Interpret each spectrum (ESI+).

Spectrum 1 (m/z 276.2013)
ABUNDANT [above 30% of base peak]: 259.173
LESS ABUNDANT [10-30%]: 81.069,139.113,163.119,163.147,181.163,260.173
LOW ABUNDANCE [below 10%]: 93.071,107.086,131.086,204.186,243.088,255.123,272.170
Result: Candidate ion formulas, none certain: C14H30NO2S+, score 0.17. Mass differences fit NH3 to 259.173. Retention 5.5 min.

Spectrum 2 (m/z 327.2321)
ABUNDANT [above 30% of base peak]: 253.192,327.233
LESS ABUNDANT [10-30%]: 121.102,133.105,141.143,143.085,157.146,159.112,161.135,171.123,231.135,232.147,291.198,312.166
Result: The ion is C22H31O2+. A better scan would help confirm this. Much of the strong signal is not assigned to this ion. Retention 5.1 min.

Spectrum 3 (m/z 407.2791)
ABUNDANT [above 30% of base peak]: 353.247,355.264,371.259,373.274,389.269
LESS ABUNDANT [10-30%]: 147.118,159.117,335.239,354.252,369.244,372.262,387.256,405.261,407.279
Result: C24H39O5+; most likely C24H38O5 as [M+H]+. No structure assigned. Class: Steroids and steroid derivatives. Retention 5.5 min.
Fragment ions: 407.279 C24H39O5+ (precursor); 389.269 C24H37O4+ (loss of H2O); 371.259 C24H35O3+ (loss of 2 H2O); 353.247 C24H33O2+ (loss of 3 H2O); 335.239 C24H31O+ (loss of H8O4); 159.117 C12H15+; 147.118 C11H15+

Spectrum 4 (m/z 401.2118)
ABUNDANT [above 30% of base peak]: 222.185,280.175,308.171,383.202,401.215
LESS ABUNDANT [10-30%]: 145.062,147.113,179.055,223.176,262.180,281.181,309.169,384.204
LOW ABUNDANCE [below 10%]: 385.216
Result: C19H33N2O5S+; most likely C19H32N2O5S as [M+H]+. No structure assigned. Retention 5.5 min.
Fragment ions: 401.215 C19H33N2O5S+ (precursor); 383.202 C19H31N2O4S+ (loss of H2O); 309.169 C17H25O5+ (loss of C2H8N2S); 308.171 C17H26NO2S+ (loss of C2H7NO3); 280.175 C16H26NOS+; 262.180 C16H24NO2+; 222.185 C14H24NO+; 179.055 C10H11OS+; 147.113 C6H15N2O2+; 145.062 C5H9N2O3+

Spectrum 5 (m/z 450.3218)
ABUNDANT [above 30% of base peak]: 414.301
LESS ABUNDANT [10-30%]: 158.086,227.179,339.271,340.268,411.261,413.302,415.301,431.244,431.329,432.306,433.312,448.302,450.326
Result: C26H44NO5+; most likely C26H43NO5 as [M+H]+. No structure assigned. Class: Steroids and steroid derivatives. Retention 6.0 min.
Fragment ions: 450.326 C26H44NO5+ (precursor); 414.301 C26H40NO3+ (loss of 2 H2O); 340.268 C23H34NO+; 339.271 C24H35O+; 227.179 C17H23+
Structure candidates for C26H43NO5 [M+H]+, most likely first: glycodeoxycholic acid, CC(CCC(=O)NCC(=O)O)C1CCC2C3CCC4CC(O)CCC4(C)C3CC(O)C12C (0.30); Glycohyodeoxycholic acid, CC(CCC(=O)NCC(=O)O)C1CCC2C3CC(O)C4CC(O)CCC4(C)C3CCC12C (0.11); something else (0.59)

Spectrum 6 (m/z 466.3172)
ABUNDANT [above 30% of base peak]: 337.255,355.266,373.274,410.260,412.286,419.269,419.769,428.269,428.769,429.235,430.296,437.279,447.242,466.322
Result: Tentative composition C26H44NO6+. Retention 5.2 min.

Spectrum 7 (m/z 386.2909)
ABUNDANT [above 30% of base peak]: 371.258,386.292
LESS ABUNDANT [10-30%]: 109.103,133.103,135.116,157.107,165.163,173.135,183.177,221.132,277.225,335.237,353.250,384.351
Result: Tentative composition C21H40NO5+. A better scan would help confirm this. Retention 6.1 min.

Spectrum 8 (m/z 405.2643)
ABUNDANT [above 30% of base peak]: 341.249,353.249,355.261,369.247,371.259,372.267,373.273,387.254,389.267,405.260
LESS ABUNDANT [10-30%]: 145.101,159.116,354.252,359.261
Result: The ion is C24H37O5+. Retention 5.6 min.

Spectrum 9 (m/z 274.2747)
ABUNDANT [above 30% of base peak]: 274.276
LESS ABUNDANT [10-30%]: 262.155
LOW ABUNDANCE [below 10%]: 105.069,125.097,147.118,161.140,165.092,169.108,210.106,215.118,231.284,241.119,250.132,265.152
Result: Tentative composition C16H36NO2+. A better scan would help confirm this. Retention 5.9 min.

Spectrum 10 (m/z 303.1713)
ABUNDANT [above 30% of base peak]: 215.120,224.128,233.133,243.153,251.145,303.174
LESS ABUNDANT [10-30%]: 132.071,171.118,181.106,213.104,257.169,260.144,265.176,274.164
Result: C17H23N2O3+; most likely C17H22N2O3 as [M+H]+. No structure assigned. A better scan would help confirm this. Retention 5.2 min.
Fragment ions: 303.174 C17H23N2O3+ (precursor); 243.153 C15H19N2O+ (loss of C2H4O2); 224.128 C12H18NO3+ (loss of C5H5N); 215.120 C13H15N2O+ (loss of C4H8O2); 213.104 C13H13N2O+ (loss of C4H10O2); 171.118 C13H15+

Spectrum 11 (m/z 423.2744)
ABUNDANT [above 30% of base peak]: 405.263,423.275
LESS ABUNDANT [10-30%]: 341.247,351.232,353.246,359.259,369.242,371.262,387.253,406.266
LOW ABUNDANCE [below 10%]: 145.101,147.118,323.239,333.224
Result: C24H39O6+; most likely C24H38O6 as [M+H]+. No structure assigned. Retention 5.6 min.
Fragment ions: 423.275 C24H39O6+ (precursor); 405.263 C24H37O5+ (loss of H2O); 387.253 C24H35O4+ (loss of 2 H2O); 369.242 C24H33O3+ (loss of 3 H2O); 359.259 C23H35O3+ (loss of CH2O2 + H2O); 351.232 C24H31O2+ (loss of H8O4); 341.247 C23H33O2+ (loss of CH6O4); 333.224 C24H29O+ (loss of H10O5); 323.239 C23H31O+; 147.118 C11H15+; 145.101 C11H13+

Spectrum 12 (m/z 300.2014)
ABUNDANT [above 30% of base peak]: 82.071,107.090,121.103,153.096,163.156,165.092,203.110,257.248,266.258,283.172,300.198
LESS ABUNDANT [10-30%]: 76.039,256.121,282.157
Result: Tentative composition C16H30NO2S+. A better scan would help confirm this. Retention 5.7 min.

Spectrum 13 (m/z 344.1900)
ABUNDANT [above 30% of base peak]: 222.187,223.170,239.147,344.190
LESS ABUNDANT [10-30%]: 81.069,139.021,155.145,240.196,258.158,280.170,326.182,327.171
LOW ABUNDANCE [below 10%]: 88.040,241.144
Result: C17H30NO4S+; most likely C17H29NO4S as [M+H]+. No structure assigned. Retention 5.6 min.
Fragment ions: 344.190 C17H30NO4S+ (precursor); 326.182 C17H28NO3S+ (loss of H2O); 241.144 C13H21O4+; 240.196 C14H26NO2+; 239.147 C14H23OS+; 223.170 C14H23O2+; 222.187 C14H24NO+; 155.145 C10H19O+; 139.021 C7H7OS+; 88.040 C3H6NO2+; 81.069 C6H9+

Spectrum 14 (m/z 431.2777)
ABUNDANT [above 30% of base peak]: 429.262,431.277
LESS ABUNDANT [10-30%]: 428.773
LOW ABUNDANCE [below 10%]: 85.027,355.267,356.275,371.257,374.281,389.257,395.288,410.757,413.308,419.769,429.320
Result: Tentative composition C24H40NaO5+. A better scan would help confirm this. Retention 5.7 min.

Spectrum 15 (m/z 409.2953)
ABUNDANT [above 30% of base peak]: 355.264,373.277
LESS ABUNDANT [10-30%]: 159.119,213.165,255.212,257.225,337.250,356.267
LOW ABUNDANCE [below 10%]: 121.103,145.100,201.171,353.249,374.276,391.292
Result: Likely Muricholic acid, CC(CCC(=O)O)C1CCC2C3C(O)C(O)C4CC(O)CCC4(C)C3CCC12C or a close isomer (C24H40O5, [M+H]+). Retention 5.9 min.
Fragment ions: 373.277 C24H37O3+ (loss of 2 H2O); 355.264 C24H35O2+ (loss of 3 H2O); 337.250 C24H33O+ (loss of H8O4); 257.225 C19H29+; 213.165 C16H21+; 159.119 C12H15+; 145.100 C11H13+; 121.103 C9H13+
Structure candidates for C24H40O5 [M+H]+, most likely first: Muricholic acid, CC(CCC(=O)O)C1CCC2C3C(O)C(O)C4CC(O)CCC4(C)C3CCC12C (0.17); 3alpha,11beta,12beta-Trihydroxy-5beta-cholan-24-oic Acid, CC(CCC(=O)O)C1CCC2C3CCC4CC(O)CCC4(C)C3C(O)C(O)C12C (0.04); 3beta,5alpha,6beta-Trihydroxycholan-24-oic Acid, CC(CCC(=O)O)C1CCC2C3CC(O)C4(O)CC(O)CCC4(C)C3CCC12C (0.03); something else (0.76)

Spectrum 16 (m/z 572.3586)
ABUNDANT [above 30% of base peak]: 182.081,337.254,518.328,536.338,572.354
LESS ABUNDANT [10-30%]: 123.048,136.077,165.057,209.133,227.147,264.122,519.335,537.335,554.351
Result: Likely Tyr-CA, CC(CCC(=O)NC(Cc1ccc(O)cc1)C(=O)O)C1CCC2C3C(O)CC4CC(O)CCC4(C)C3CC(O)C12C or a close isomer (C33H49NO7, [M+H]+). Class: Steroids and steroid derivatives. Retention 5.5 min.
Fragment ions: 572.354 C33H50NO7+ (precursor); 554.351 C33H48NO6+ (loss of H2O); 536.338 C33H46NO5+ (loss of 2 H2O); 519.335 C30H47O7+ (loss of C3H3N); 518.328 C33H44NO4+ (loss of 3 H2O); 337.254 C24H33O+; 264.122 C14H18NO4+; 209.133 C16H17+; 182.081 C9H12NO3+; 165.057 C9H9O3+; 136.077 C8H10NO+
Structure candidates for C33H49NO7 [M+H]+, most likely first: Tyr-CA, CC(CCC(=O)NC(Cc1ccc(O)cc1)C(=O)O)C1CCC2C3C(O)CC4CC(O)CCC4(C)C3CC(O)C12C (0.19); something else (0.81)

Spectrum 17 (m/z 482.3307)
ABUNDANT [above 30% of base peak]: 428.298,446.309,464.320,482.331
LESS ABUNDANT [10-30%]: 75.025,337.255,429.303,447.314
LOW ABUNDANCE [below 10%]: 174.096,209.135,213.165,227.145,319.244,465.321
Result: [M+H]+ of C27H47NO4S; a weak lead is CSCCNC(=O)CCC(C)C1CCC2C3C(O)CC4CC(O)CCC4(C)C3CC(O)C12C or something close to it. Class: Steroids and steroid derivatives. Retention 6.0 min.
Fragment ions: 482.331 C27H48NO4S+ (precursor); 464.320 C27H46NO3S+ (loss of H2O); 446.309 C27H44NO2S+ (loss of 2 H2O); 428.298 C27H42NOS+ (loss of 3 H2O); 213.165 C16H21+; 174.096 C8H16NOS+
Structure candidates for C27H47NO4S [M+H]+, most likely first: CSCCNC(=O)CCC(C)C1CCC2C3C(O)CC4CC(O)CCC4(C)C3CC(O)C12C (0.41); CSCCNC(=O)CCC(C)C1CCC2C3C(O)C(O)C4CC(O)CCC4(C)C3CCC12C (0.12); something else (0.47)

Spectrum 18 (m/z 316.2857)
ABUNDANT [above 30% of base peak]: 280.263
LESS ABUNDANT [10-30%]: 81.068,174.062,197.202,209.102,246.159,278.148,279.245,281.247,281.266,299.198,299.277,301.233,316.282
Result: Tentative composition C18H38NO3+. Much of the strong signal is not assigned to this ion. Retention 6.1 min.

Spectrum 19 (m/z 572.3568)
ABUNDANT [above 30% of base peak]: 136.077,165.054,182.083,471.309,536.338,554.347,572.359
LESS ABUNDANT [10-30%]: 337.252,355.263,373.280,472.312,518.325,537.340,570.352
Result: The ion is C33H50NO7+. A better scan would help confirm this. Retention 5.1 min.
Fragment ions: 572.359 C33H50NO7+ (precursor); 554.347 C33H48NO6+ (loss of H2O); 536.338 C33H46NO5+ (loss of 2 H2O); 518.325 C33H44NO4+ (loss of 3 H2O); 471.309 C29H43O5+; 355.263 C24H35O2+; 337.252 C24H33O+; 182.083 C9H12NO3+; 165.054 C9H9O3+; 136.077 C8H10NO+

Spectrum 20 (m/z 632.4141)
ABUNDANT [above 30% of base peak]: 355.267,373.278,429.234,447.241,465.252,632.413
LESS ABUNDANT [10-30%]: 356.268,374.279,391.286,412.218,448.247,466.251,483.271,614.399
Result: Tentative composition C36H58NO8+. A better scan would help confirm this. Retention 5.2 min.
Fragment ions: 632.413 C36H58NO8+ (precursor); 465.252 C25H37O8+; 447.241 C25H35O7+; 391.286 C24H39O4+; 373.278 C24H37O3+; 355.267 C24H35O2+

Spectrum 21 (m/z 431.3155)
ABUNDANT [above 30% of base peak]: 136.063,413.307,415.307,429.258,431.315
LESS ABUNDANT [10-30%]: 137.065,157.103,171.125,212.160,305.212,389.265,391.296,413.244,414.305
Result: The ion is C27H43O4+. A better scan would help confirm this. Retention 6.1 min.

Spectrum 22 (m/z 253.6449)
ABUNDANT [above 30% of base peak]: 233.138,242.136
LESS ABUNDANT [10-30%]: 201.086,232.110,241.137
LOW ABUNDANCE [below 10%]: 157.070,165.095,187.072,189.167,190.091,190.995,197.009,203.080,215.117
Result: Not annotated. Retention 5.8 min.

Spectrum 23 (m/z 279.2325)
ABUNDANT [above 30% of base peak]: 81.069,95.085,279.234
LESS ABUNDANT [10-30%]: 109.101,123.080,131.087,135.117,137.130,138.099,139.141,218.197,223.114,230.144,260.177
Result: Tentative composition C18H31O2+. Retention 5.5 min.

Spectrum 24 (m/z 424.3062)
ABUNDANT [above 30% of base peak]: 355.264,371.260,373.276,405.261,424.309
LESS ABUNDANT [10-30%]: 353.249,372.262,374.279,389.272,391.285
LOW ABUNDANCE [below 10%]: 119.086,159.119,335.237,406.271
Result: The ion is C24H42NO5+. Retention 5.7 min.

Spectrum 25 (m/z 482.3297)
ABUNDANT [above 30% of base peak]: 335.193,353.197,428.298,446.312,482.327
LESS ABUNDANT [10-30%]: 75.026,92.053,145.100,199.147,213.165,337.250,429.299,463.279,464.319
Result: [M+H]+ of C27H47NO4S; a weak lead is CSCCNC(=O)CCC(C)C1CCC2C3C(O)CC4CC(O)CCC4(C)C3CC(O)C12C or something close to it. Class: Steroids and steroid derivatives. A better scan would help confirm this. Retention 5.5 min.
Fragment ions: 482.327 C27H48NO4S+ (precursor); 464.319 C27H46NO3S+ (loss of H2O); 446.312 C27H44NO2S+ (loss of 2 H2O); 428.298 C27H42NOS+ (loss of 3 H2O); 337.250 C24H33O+; 213.165 C16H21+; 199.147 C15H19+; 145.100 C11H13+; 92.053 C3H10NS+; 75.026 C3H7S+
Structure candidates for C27H47NO4S [M+H]+, most likely first: CSCCNC(=O)CCC(C)C1CCC2C3C(O)CC4CC(O)CCC4(C)C3CC(O)C12C (0.37); CSCCNC(=O)CCC(C)C1CCC2C3C(O)C(O)C4CC(O)CCC4(C)C3CCC12C (0.11); something else (0.52)

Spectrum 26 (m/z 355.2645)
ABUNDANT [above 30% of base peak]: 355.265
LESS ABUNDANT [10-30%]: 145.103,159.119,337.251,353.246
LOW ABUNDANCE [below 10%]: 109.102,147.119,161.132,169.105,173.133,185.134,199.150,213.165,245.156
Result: The ion is C24H35O2+. Class: Steroids and steroid derivatives. Retention 5.4 min.
Fragment ions: 355.265 C24H35O2+ (precursor); 337.251 C24H33O+ (loss of H2O); 245.156 C16H21O2+; 213.165 C16H21+; 199.150 C15H19+; 185.134 C14H17+; 173.133 C13H17+; 161.132 C12H17+; 159.119 C12H15+; 147.119 C11H15+; 145.103 C11H13+; 109.102 C8H13+

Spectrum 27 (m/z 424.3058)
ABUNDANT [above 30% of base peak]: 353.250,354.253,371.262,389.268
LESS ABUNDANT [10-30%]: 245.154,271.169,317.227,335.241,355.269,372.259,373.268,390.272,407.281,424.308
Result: [M+NH4]+ of C24H38O5; best candidate, uncertain: 7-Ketodeoxycholic acid, CC(CCC(=O)O)C1CCC2C3C(=O)CC4CC(O)CCC4(C)C3CC(O)C12C. Class: Steroids and steroid derivatives. Retention 5.3 min.
Fragment ions: 424.308 C24H42NO5+ (precursor); 407.281 C24H39O5+ (loss of NH3); 389.268 C24H37O4+ (loss of H2O + NH3); 371.262 C24H35O3+ (loss of 2 H2O + NH3); 353.250 C24H33O2+ (loss of H9NO3); 335.241 C24H31O+ (loss of H11NO4)
Structure candidates for C24H38O5 [M+NH4]+, most likely first: 7-Ketodeoxycholic acid, CC(CCC(=O)O)C1CCC2C3C(=O)CC4CC(O)CCC4(C)C3CC(O)C12C (0.62); something else (0.38)

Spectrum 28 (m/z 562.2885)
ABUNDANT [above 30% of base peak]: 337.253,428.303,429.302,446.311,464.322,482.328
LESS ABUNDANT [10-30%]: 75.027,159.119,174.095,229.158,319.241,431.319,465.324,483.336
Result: Candidate ion formulas, none certain: C30H44NO7S+, score 0.08. Retention 5.1 min.

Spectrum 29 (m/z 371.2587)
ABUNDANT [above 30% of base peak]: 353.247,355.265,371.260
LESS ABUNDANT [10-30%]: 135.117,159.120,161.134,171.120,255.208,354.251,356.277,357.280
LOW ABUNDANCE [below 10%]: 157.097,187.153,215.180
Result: Tentative composition C24H35O3+. Retention 5.6 min.

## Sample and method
Species: Mus musculus
Acquired on: maXis
Preparation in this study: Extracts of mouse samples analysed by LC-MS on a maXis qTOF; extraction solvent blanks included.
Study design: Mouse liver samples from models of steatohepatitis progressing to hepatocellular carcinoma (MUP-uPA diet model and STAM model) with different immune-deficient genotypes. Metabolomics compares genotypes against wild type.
Sample: model: MUP-uPA
Title: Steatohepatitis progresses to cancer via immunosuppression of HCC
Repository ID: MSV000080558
